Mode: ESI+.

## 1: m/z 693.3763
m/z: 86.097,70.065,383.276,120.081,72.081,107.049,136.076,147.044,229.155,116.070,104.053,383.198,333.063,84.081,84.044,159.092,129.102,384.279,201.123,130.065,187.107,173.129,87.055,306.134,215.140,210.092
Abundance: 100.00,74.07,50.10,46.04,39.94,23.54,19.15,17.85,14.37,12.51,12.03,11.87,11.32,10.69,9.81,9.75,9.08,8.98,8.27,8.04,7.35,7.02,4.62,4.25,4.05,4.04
Small ions: 159.092 C10H11N2+, 130.065 C9H8N+, 116.070 C5H10NO2+, 107.049 C7H7O+, 86.097 C5H12N+, 84.081 C5H10N+, 84.044 C4H6NO+, 72.081 C4H10N+, 70.065 C4H8N+. Elutes at 3.2 min.

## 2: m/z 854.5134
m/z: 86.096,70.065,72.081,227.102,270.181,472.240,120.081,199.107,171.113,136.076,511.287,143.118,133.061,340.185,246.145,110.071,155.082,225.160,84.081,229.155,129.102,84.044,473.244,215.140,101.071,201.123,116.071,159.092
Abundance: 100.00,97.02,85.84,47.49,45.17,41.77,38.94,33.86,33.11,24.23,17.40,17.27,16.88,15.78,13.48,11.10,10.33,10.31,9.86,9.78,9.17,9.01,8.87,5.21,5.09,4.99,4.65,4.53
Small ions: 171.113 C8H15N2O2+, 155.082 C7H11N2O2+, 110.071 C5H8N3+, 101.071 C4H9N2O+, 86.096 C5H12N+, 84.081 C5H10N+, 84.044 C4H6NO+, 72.081 C4H10N+, 70.065 C4H8N+. Elutes at 3.0 min.

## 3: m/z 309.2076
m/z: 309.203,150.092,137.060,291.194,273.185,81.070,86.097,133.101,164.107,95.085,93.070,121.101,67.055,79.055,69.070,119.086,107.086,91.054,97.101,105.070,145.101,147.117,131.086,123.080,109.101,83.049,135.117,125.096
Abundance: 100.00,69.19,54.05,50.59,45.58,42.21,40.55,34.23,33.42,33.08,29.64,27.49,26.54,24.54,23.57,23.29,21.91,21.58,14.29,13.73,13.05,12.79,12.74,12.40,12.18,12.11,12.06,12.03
Small ions: 147.117 C11H15+, 145.101 C11H13+, 135.117 C10H15+, 133.101 C10H13+, 131.086 C10H11+, 125.096 C8H13O+, 121.101 C9H13+, 119.086 C9H11+, 109.101 C8H13+, 107.086 C8H11+, 105.070 C8H9+, 97.101 C7H13+, 95.085 C7H11+, 93.070 C7H9+, 91.054 C7H7+, 86.097 C5H12N+, 83.049 C5H7O+, 81.070 C6H9+, 79.055 C6H7+, 69.070 C5H9+, 67.055 C5H7+. Elutes at 3.4 min.

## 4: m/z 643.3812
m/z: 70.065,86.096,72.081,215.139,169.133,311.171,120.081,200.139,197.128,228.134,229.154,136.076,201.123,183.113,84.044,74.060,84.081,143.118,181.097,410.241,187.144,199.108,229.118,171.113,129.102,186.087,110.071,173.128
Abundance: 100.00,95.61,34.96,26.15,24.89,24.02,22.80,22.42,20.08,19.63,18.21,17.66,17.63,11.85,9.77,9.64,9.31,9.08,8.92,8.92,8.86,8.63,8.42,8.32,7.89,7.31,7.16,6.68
Ion formula probably C29H52N7O9+. The selected precursor is its M+1 isotope peak. (p = 0.63). Elutes at 2.5 min.

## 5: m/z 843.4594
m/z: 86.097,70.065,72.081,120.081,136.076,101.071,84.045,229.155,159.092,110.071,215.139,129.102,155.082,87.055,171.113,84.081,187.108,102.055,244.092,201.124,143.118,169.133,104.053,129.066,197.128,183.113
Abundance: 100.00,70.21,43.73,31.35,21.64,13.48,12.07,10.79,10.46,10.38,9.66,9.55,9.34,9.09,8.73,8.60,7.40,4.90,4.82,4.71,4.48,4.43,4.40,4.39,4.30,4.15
Small ions: 171.113 C8H15N2O2+, 159.092 C10H11N2+, 155.082 C7H11N2O2+, 110.071 C5H8N3+, 101.071 C4H9N2O+, 87.055 C3H7N2O+, 86.097 C5H12N+, 84.081 C5H10N+, 84.045 C4H6NO+, 72.081 C4H10N+, 70.065 C4H8N+. Elutes at 2.9 min.

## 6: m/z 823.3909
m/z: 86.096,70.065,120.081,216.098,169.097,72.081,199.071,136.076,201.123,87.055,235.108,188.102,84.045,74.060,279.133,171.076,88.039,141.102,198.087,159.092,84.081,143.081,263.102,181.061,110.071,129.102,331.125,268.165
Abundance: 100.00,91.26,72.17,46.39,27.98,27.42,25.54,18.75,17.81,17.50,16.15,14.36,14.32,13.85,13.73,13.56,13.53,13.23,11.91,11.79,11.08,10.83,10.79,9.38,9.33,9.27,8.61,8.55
Small ions: 171.076 C7H11N2O3+, 159.092 C10H11N2+, 143.081 C6H11N2O2+, 141.102 C7H13N2O+, 110.071 C5H8N3+, 88.039 C3H6NO2+, 87.055 C3H7N2O+, 86.096 C5H12N+, 84.081 C5H10N+, 84.045 C4H6NO+, 74.060 C3H8NO+, 72.081 C4H10N+, 70.065 C4H8N+. Elutes at 2.8 min.

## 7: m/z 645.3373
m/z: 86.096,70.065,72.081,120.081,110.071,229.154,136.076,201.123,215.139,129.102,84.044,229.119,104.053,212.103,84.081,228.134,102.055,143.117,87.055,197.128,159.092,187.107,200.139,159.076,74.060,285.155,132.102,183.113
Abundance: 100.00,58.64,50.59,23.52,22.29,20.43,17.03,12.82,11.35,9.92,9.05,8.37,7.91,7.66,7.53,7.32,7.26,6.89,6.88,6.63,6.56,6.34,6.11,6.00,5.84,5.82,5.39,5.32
Small ions: 159.092 C10H11N2+, 159.076 C6H11N2O3+, 132.102 C6H14NO2+, 110.071 C5H8N3+, 102.055 C4H8NO2+, 87.055 C3H7N2O+, 86.096 C5H12N+, 84.081 C5H10N+, 84.044 C4H6NO+, 74.060 C3H8NO+, 72.081 C4H10N+, 70.065 C4H8N+. Elutes at 2.6 min.

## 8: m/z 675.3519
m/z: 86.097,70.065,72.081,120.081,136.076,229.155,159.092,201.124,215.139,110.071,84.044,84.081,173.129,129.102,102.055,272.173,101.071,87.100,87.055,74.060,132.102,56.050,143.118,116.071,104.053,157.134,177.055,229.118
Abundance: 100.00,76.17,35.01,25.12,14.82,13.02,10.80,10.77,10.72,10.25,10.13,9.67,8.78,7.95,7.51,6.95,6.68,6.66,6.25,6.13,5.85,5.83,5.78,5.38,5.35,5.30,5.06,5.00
Small ions: 173.129 C8H17N2O2+, 159.092 C10H11N2+, 157.134 C8H17N2O+, 132.102 C6H14NO2+, 116.071 C5H10NO2+, 110.071 C5H8N3+, 102.055 C4H8NO2+, 101.071 C4H9N2O+, 87.055 C3H7N2O+, 86.097 C5H12N+, 84.081 C5H10N+, 84.044 C4H6NO+, 74.060 C3H8NO+, 72.081 C4H10N+, 70.065 C4H8N+, 56.050 C3H6N+. Elutes at 2.8 min.

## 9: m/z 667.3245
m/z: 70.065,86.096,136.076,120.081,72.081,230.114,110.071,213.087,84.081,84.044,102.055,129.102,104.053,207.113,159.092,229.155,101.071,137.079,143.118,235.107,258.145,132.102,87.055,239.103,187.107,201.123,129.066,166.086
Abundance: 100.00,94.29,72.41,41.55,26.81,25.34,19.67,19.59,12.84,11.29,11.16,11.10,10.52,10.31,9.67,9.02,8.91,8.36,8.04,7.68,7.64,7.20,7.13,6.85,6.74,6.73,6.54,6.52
Small ions: 159.092 C10H11N2+, 143.118 C7H15N2O+, 132.102 C6H14NO2+, 129.066 C5H9N2O2+, 110.071 C5H8N3+, 102.055 C4H8NO2+, 101.071 C4H9N2O+, 87.055 C3H7N2O+, 86.096 C5H12N+, 84.081 C5H10N+, 84.044 C4H6NO+, 72.081 C4H10N+, 70.065 C4H8N+. Elutes at 2.5 min.

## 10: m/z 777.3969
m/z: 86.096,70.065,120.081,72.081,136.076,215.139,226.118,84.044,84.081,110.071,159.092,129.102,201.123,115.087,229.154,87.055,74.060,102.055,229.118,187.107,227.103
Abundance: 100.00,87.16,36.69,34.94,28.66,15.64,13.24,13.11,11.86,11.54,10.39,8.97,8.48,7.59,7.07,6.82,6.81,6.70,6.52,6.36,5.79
Small ions: 159.092 C10H11N2+, 115.087 C5H11N2O+, 102.055 C4H8NO2+, 87.055 C3H7N2O+, 86.096 C5H12N+, 84.081 C5H10N+, 84.044 C4H6NO+, 74.060 C3H8NO+, 72.081 C4H10N+, 70.065 C4H8N+. Elutes at 2.8 min.

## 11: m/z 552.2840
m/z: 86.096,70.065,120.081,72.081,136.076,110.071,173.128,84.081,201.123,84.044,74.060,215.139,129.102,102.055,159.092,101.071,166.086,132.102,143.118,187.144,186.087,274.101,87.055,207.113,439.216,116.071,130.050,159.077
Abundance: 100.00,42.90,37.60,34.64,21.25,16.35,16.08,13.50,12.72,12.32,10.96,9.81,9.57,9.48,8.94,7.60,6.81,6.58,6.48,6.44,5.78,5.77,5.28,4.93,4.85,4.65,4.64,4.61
Small ions: 173.128 C8H17N2O2+, 159.092 C10H11N2+, 143.118 C7H15N2O+, 110.071 C5H8N3+, 102.055 C4H8NO2+, 101.071 C4H9N2O+, 87.055 C3H7N2O+, 86.096 C5H12N+, 84.081 C5H10N+, 84.044 C4H6NO+, 74.060 C3H8NO+, 72.081 C4H10N+, 70.065 C4H8N+. Elutes at 2.4 min.

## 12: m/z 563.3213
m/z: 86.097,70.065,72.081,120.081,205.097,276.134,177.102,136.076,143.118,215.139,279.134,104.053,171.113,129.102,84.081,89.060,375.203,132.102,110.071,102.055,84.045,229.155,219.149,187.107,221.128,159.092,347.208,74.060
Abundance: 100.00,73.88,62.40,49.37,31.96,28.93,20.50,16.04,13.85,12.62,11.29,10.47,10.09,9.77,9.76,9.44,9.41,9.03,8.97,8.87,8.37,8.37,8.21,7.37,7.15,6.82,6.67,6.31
Small ions: 171.113 C8H15N2O2+, 159.092 C10H11N2+, 143.118 C7H15N2O+, 132.102 C6H14NO2+, 110.071 C5H8N3+, 102.055 C4H8NO2+, 89.060 C4H9O2+, 86.097 C5H12N+, 84.081 C5H10N+, 84.045 C4H6NO+, 74.060 C3H8NO+, 72.081 C4H10N+, 70.065 C4H8N+. Elutes at 2.5 min.

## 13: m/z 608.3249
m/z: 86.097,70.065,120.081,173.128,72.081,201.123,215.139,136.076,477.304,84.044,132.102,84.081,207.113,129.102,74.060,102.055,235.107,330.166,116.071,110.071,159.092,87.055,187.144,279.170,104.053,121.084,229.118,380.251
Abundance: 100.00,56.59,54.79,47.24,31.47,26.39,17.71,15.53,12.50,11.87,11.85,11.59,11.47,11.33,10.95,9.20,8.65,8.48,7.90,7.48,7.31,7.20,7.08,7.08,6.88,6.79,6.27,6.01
Small ions: 173.128 C8H17N2O2+, 159.092 C10H11N2+, 132.102 C6H14NO2+, 116.071 C5H10NO2+, 102.055 C4H8NO2+, 87.055 C3H7N2O+, 86.097 C5H12N+, 84.081 C5H10N+, 84.044 C4H6NO+, 74.060 C3H8NO+, 72.081 C4H10N+, 70.065 C4H8N+. Elutes at 3.0 min.

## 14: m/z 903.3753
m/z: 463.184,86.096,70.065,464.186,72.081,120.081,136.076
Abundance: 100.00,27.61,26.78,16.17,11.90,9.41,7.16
Tentatively Diferuloyl putrescine, COc1cc(C=CC(=O)NCCCCNC(=O)C=Cc2ccc(O)c(OC)c2)ccc1O or a related isomer (C24H28N2O6, [2M+Na]+). Another ion of the same compound would help confirm this. (p = 0.65). Elutes at 3.2 min.
Fragment ions: 86.096 = C5H12N+ | 72.081 = C4H10N+ | 70.065 = C4H8N+

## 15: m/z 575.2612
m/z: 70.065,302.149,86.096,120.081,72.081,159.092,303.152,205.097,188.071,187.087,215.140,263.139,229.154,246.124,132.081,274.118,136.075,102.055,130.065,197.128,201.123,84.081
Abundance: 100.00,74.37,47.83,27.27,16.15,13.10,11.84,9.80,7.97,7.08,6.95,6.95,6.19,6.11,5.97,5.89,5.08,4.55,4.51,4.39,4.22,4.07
The ion is C30H35N6O6+. This scan alone may not settle the call. (p = 0.97). Elutes at 3.0 min.
Fragment ions: 302.149 = C16H20N3O3+ | 274.118 = C14H16N3O3+ | 263.139 = C14H19N2O3+ | 246.124 = C13H16N3O2+ | 229.154 = C11H21N2O3+ | 215.140 = C10H19N2O3+ | 205.097 = C11H13N2O2+ | 201.123 = C9H17N2O3+ | 197.128 = C10H17N2O2+ | 188.071 = C11H10NO2+ | 187.087 = C11H11N2O+ | 159.092 = C10H11N2+ | 132.081 = C9H10N+ | 130.065 = C9H8N+ | 102.055 = C4H8NO2+ | 86.096 = C5H12N+ | 84.081 = C5H10N+ | 72.081 = C4H10N+ | 70.065 = C4H8N+

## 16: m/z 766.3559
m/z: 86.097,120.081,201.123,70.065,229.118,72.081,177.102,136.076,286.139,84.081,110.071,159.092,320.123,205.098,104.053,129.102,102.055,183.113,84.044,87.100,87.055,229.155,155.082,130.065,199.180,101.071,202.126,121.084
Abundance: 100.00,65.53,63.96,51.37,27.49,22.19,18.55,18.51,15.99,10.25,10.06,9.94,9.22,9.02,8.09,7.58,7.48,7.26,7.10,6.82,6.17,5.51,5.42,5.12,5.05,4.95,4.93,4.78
Small ions: 159.092 C10H11N2+, 155.082 C7H11N2O2+, 130.065 C9H8N+, 110.071 C5H8N3+, 102.055 C4H8NO2+, 87.055 C3H7N2O+, 86.097 C5H12N+, 84.081 C5H10N+, 84.044 C4H6NO+, 72.081 C4H10N+, 70.065 C4H8N+. Elutes at 2.8 min.

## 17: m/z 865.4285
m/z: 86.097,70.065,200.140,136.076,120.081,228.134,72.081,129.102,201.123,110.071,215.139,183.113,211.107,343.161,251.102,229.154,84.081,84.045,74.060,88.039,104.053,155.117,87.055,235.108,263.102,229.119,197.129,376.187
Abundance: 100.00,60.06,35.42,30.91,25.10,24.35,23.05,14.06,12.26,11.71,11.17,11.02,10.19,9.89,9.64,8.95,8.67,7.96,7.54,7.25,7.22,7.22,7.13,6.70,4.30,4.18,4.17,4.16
Small ions: 110.071 C5H8N3+, 88.039 C3H6NO2+, 87.055 C3H7N2O+, 86.097 C5H12N+, 84.081 C5H10N+, 84.045 C4H6NO+, 74.060 C3H8NO+, 72.081 C4H10N+, 70.065 C4H8N+. Elutes at 2.9 min.

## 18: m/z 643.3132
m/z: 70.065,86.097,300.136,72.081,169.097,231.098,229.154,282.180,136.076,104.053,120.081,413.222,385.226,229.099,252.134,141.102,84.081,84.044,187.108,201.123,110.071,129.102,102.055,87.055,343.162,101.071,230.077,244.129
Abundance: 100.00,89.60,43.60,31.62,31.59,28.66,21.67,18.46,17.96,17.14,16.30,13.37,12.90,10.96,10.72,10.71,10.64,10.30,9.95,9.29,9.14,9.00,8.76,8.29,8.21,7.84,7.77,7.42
Ion formula probably C28H47N6O9S+. (p = 0.69). Elutes at 2.4 min.
Fragment ions: 343.162 = C14H23N4O6+ | 282.180 = C14H24N3O3+ | 252.134 = C12H18N3O3+ | 244.129 = C10H18N3O4+ | 231.098 = C9H15N2O5+ | 230.077 = C8H12N3O5+ | 229.154 = C11H21N2O3+ | 201.123 = C9H17N2O3+ | 187.108 = C8H15N2O3+ | 169.097 = C8H13N2O2+ | 141.102 = C7H13N2O+ | 110.071 = C5H8N3+ | 104.053 = C4H10NS+ | 102.055 = C4H8NO2+ | 101.071 = C4H9N2O+ | 87.055 = C3H7N2O+ | 86.097 = C5H12N+ | 84.081 = C5H10N+ | 84.044 = C4H6NO+ | 72.081 = C4H10N+ | 70.065 = C4H8N+

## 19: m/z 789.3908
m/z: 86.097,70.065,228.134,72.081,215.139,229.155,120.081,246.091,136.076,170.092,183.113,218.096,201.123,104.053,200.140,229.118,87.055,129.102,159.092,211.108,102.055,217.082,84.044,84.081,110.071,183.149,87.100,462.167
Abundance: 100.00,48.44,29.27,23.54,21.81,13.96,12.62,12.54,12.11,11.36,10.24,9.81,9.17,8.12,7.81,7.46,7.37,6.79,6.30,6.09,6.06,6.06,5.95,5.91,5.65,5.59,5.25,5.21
Small ions: 170.092 C7H12N3O2+, 159.092 C10H11N2+, 110.071 C5H8N3+, 102.055 C4H8NO2+, 87.055 C3H7N2O+, 86.097 C5H12N+, 84.081 C5H10N+, 84.044 C4H6NO+, 72.081 C4H10N+, 70.065 C4H8N+. Elutes at 2.5 min.

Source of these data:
Species: Mus musculus
Acquired on: Q Exactive
Sample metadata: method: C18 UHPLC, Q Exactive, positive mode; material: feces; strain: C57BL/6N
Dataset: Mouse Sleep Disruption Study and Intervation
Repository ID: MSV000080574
